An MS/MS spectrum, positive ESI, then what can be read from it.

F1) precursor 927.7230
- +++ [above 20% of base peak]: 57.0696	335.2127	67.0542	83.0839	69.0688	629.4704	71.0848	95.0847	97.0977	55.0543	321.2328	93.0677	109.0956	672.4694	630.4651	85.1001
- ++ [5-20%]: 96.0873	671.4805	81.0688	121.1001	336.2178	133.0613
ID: Best ion formula, uncertain: C55H100NaO9+. Retention time: 203 s.
Assigned peaks: 671.4805 C39H68NaO7+; 133.0613 C7H10NaO+; 121.1001 C9H13+; 95.0847 C7H11+; 85.1001 C6H13+; 83.0839 C6H11+; 71.0848 C5H11+; 69.0688 C5H9+; 67.0542 C5H7+; 57.0696 C4H9+; 55.0543 C4H7+

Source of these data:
Organism or sample type: Antarctic bacteria
Instrument: Agilent QTOF
Preparation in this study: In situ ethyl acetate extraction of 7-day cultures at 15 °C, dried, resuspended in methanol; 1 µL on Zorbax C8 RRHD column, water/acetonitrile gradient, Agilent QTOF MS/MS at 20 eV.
Run details: medium: ES
Data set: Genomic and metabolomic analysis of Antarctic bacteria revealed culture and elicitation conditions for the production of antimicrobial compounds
Keywords: Metabolome, Antarctic, Bacteria
